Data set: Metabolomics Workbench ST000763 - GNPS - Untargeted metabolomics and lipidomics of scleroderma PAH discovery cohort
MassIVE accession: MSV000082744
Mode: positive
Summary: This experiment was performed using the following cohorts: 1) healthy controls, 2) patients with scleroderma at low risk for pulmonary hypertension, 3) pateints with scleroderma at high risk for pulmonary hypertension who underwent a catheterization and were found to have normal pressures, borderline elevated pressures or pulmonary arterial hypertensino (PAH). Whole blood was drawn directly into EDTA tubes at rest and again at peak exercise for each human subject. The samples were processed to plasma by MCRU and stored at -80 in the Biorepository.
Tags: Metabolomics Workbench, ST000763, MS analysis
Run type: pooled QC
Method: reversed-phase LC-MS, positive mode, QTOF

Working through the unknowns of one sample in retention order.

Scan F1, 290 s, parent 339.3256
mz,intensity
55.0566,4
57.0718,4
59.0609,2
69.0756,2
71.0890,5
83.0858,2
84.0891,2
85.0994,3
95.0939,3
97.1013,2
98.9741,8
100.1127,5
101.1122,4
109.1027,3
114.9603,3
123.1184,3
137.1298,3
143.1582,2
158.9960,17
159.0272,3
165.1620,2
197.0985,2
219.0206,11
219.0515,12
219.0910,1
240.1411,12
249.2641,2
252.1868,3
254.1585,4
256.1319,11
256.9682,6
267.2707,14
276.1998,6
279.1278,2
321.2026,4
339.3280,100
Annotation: Tentative composition C22H43O2+.

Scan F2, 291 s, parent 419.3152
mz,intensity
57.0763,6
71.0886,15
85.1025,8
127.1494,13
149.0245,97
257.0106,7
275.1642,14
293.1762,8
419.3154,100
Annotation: [M+H]+ of C26H42O4; probably Diisononyl phthalate, CC(C)CCCCCCOC(=O)c1ccccc1C(=O)OCCCCCCC(C)C or a near isomer. Likely class: Benzene and substituted derivatives.
Fragment ions: 419.3154 = C26H43O4+ precursor; 293.1762 = C17H25O4+ (C9H18 lost); 275.1642 = C17H23O3+ (C9H20O lost); 149.0245 = C8H5O3+; 127.1494 = C9H19+
Possible structures for C26H42O4 [M+H]+ (probability): Diisononyl phthalate, CC(C)CCCCCCOC(=O)c1ccccc1C(=O)OCCCCCCC(C)C 75%; Bis(3,5,5-trimethylhexyl) phthalate, CC(CCOC(=O)c1ccccc1C(=O)OCCC(C)CC(C)(C)C)CC(C)(C)C 8%; not listed 17%

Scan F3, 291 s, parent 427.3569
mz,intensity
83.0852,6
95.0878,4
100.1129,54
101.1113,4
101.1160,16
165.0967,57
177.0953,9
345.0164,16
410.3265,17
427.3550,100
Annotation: Small ions: 100.1129 C6H14N+, 83.0852 C6H11+. No formula scored well. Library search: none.

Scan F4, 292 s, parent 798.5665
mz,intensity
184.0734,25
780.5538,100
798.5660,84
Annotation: Likely formula C44H80NO9P ([M+H]+, ion C44H81NO9P+). Likely class: Glycerophospholipids.
Fragment ions: 798.5660 = C44H81NO9P+ precursor; 780.5538 = C44H79NO8P+ (H2O lost); 184.0734 = C5H15NO4P+

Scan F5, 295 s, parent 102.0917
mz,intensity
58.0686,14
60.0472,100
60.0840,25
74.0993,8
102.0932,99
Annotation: Tentative composition C5H12NO+.

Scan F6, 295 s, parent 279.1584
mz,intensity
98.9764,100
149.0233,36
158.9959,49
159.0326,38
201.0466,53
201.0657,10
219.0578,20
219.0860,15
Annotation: Reads as calcium adduct ion (CaC10H27N2O4+).

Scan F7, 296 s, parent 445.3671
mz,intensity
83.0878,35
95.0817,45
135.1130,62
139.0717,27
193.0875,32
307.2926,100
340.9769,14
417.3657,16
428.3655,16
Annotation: Ion formula C29H49O3+; adduct and structure open. A better scan would help confirm this.

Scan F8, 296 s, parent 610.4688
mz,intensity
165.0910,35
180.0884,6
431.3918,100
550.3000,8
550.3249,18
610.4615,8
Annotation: [M+NH4]+ of C35H60O7; a weak lead is Cc1c(C)c2c(c(C)c1OC1OC(CO)C(O)C(O)C1O)CCC(C)(CCCC(C)CCCC(C)CCCC(C)C)O2 or something close to it. Likely class: Prenol lipids.
Fragment ions: 431.3918 = C29H51O2+ (C6H13NO5 lost); 165.0910 = C10H13O2+
Possible structures for C35H60O7 [M+NH4]+ (probability): Cc1c(C)c2c(c(C)c1OC1OC(CO)C(O)C(O)C1O)CCC(C)(CCCC(C)CCCC(C)CCCC(C)C)O2 66%; Cc1c(C)c2c(c(C)c1OC1OC(C(O)CO)C(O)C1O)CCC(C)(CCCC(C)CCCC(C)CCCC(C)C)O2 5%; not listed 29%

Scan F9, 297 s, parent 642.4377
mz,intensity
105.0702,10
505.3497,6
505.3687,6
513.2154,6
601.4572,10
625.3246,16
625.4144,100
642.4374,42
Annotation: Mass differences fit NH3 to 625.4144. Small ions: 105.0702 C8H9+. No formula scored well. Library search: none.

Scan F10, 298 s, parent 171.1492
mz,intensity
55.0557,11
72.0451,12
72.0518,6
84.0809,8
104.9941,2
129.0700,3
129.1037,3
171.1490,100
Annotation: Ion formula C9H19N2O+; adduct and structure open. A better scan would help confirm this.
Fragment ions: 171.1490 = C9H19N2O+ precursor; 129.1037 = C6H13N2O+ (C3H6 lost); 84.0809 = C5H10N+ (C4H9NO lost); 72.0451 = C3H6NO+ (C6H13N lost)

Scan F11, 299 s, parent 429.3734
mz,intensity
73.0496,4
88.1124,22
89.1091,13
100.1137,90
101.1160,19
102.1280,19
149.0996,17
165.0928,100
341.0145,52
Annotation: Small ions: 102.1280 C6H16N+, 88.1124 C5H14N+. No formula scored well. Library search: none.

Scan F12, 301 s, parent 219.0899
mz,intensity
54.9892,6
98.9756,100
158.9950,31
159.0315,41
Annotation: Reads as metal adduct ion.

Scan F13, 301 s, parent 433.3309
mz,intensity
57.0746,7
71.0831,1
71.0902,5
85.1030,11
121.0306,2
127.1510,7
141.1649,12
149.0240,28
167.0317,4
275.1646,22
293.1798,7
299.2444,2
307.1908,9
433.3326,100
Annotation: Ion formula C27H45O4+; adduct and structure open. A better scan would help confirm this.
Fragment ions: 433.3326 = C27H45O4+ precursor; 307.1908 = C18H27O4+ (C9H18 lost); 275.1646 = C17H23O3+ (C10H22O lost); 149.0240 = C8H5O3+; 141.1649 = C10H21+

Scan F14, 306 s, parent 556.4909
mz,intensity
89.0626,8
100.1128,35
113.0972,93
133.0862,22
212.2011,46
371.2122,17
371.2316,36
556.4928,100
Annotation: Small ions: 113.0972 C7H13O+, 100.1128 C6H14N+. No formula scored well. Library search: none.

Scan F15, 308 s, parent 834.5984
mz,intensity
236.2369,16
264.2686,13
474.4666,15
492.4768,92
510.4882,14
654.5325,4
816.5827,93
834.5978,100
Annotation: A weak lead: Hex2Cer 32:1;O2, C44H83NO13, [M+H]+.
Fragment ions: 834.5978 = C44H84NO13+ precursor; 816.5827 = C44H82NO12+ (H2O lost); 654.5325 = C38H72NO7+ (C6H12O6 lost); 510.4882 = C32H64NO3+; 492.4768 = C32H62NO2+; 474.4666 = C32H60NO+; 264.2686 = C18H34N+; 236.2369 = C16H30N+

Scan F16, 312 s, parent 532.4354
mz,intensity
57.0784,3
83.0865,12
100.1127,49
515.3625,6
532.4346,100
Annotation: Candidate ion formulas, none certain: C33H58NO4+, score 0.62. If C33H58NO4+: assigned ions: 100.1127 C6H14N+, 83.0865 C6H11+. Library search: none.
